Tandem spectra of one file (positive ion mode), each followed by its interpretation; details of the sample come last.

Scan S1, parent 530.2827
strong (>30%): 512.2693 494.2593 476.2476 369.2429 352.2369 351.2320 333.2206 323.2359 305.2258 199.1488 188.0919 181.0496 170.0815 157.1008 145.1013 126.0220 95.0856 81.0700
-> Mass differences fit 2 H2O to 494.2593. Fragments with one fitting formula: 157.1008 C12H13+, 145.1013 C11H13+, 95.0856 C7H11+, 81.0700 C6H9+. Observed at 119 s.

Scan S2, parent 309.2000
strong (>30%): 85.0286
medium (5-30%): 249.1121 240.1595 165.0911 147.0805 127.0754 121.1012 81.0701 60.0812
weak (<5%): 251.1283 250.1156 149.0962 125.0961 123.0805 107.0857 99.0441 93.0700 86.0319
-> Fragments with one fitting formula: 121.1012 C9H13+, 85.0286 C4H5O2+, 81.0701 C6H9+, 60.0812 C3H10N+. Often a marker: 85.0286 (the acylcarnitine marker); isomers are possible. Observed at 152 s.

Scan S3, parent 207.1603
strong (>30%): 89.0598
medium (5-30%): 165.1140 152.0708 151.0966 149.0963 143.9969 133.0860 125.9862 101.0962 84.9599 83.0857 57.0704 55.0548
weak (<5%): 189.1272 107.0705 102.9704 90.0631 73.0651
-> Likely Triethylene glycol monobutyl ether, CCCCOCCOCCOCCO (C10H22O4, [M+H]+). (p = 0.86). Observed at 142 s.
Assigned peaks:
  m/z 55.0548 C4H7+
  m/z 57.0704 C4H9+ from *CCCC
  m/z 83.0857 C6H11+
  m/z 89.0598 C4H9O2+ from *CCOCCO
  m/z 101.0962 C6H13O+ from *CCOCCCC
  m/z 133.0860 C6H13O3+ from *CCOCCOCCO
  m/z 151.0966 C6H15O4+ from *OCCOCCOCCO
Chance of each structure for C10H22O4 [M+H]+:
  Triethylene glycol monobutyl ether, CCCCOCCOCCOCCO, p=86%
  not listed, p=14%

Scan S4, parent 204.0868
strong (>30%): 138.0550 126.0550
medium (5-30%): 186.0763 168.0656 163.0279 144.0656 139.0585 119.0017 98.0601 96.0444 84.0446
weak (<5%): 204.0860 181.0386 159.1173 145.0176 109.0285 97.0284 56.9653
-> Likely N-acetylglucosamine, CC(=O)NC1C(O)OC(CO)C(O)C1O or a close isomer (C8H15NO6, [M+H-H2O]+). Class: Organooxygen compounds. (p = 0.71). Observed at 146 s.
Assigned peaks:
  m/z 84.0446 C4H6NO+
  m/z 96.0444 C5H6NO+
  m/z 98.0601 C5H8NO+
  m/z 109.0285 C6H5O2+ (C2H9NO3 lost)
  m/z 126.0550 C6H8NO2+ (C2H6O3 lost)
  m/z 138.0550 C7H8NO2+ (CH6O3 lost)
  m/z 144.0656 C6H10NO3+ (C2H4O2 lost)
  m/z 168.0656 C8H10NO3+ (2 H2O lost)
  m/z 186.0763 C8H12NO4+ (H2O lost)
  m/z 204.0860 precursor
Chance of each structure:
  N-acetylglucosamine, CC(=O)NC1C(O)OC(CO)C(O)C1O as [M+H-H2O]+, p=27%
  N-Acetyl-D-Mannosamine, CC(=O)NC(C=O)C(O)C(O)C(O)CO as [M+H-H2O]+, p=12%
  CC(=O)NC1C2OCC(O2)C(O)C1O as [M+H]+, p=10%
  CC(=O)NC1C(O)C(O)OC(CO)C1O as [M+H-H2O]+, p=4%
  not listed, p=47%

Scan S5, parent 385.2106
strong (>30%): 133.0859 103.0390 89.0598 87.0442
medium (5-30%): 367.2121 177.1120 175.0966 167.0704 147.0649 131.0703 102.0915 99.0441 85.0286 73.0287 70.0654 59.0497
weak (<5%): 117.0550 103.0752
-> Fragments with one fitting formula: 103.0390 C4H7O3+, 89.0598 C4H9O2+, 87.0442 C4H7O2+, 85.0286 C4H5O2+, 73.0287 C3H5O2+, 70.0654 C4H8N+, 59.0497 C3H7O+. Often a marker: 89.0598 (polyethylene glycol unit); isomers are possible. Observed at 112 s.

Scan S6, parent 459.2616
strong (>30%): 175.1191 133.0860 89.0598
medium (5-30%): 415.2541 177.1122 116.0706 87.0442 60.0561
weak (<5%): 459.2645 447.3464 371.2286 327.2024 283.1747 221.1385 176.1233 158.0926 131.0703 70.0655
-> Formula candidates: C24H35N4O5+, score 0.11. Fragments with one fitting formula: 116.0706 C5H10NO2+, 89.0598 C4H9O2+, 87.0442 C4H7O2+. Often a marker: 89.0598 (polyethylene glycol unit); isomers are possible. Observed at 113 s.

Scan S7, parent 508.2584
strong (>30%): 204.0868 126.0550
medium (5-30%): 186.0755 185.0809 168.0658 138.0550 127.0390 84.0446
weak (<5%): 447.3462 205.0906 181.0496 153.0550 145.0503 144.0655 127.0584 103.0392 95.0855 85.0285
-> Ion formula probably C26H38NO9+. (p = 0.59). Observed at 124 s.
Assigned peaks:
  m/z 84.0446 C4H6NO+
  m/z 126.0550 C6H8NO2+
  m/z 127.0390 C6H7O3+
  m/z 138.0550 C7H8NO2+
  m/z 144.0655 C6H10NO3+
  m/z 168.0658 C8H10NO3+
  m/z 185.0809 C9H13O4+
  m/z 186.0755 C8H12NO4+
  m/z 204.0868 C8H14NO5+
Chance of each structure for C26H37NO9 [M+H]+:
  CC(=O)NC1C(OC2C(O)C(O)C3(C)CCC4c5ccc(O)cc5CCC4C23)OC(CO)C(O)C1O, p=27%
  CC(=O)NC1C(OC2C(O)C(O)C3C4CCc5cc(O)ccc5C4CCC23C)OC(CO)C(O)C1O (in silico), p=4%
  CC(=O)NC1C(OC2C(O)C3C4CCc5cc(O)ccc5C4CCC3(C)C2O)OC(CO)C(O)C1O (in silico), p=3%
  not listed, p=66%

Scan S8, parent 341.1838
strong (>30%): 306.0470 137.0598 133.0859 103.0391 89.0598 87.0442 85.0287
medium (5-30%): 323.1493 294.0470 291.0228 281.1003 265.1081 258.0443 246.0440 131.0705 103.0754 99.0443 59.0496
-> Fragments with one fitting formula: 103.0391 C4H7O3+, 89.0598 C4H9O2+, 87.0442 C4H7O2+, 85.0287 C4H5O2+, 59.0496 C3H7O+. Often a marker: 89.0598 (polyethylene glycol unit); isomers are possible. Observed at 106 s.

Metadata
Organism or sample type: Homo sapiens
Mass spectrometer: Q Exactive
Run details: material: feces; method: C18 reverse phase, positive ESI, Q Exactive; time: day 2; extract: ethanol-water (9:1)
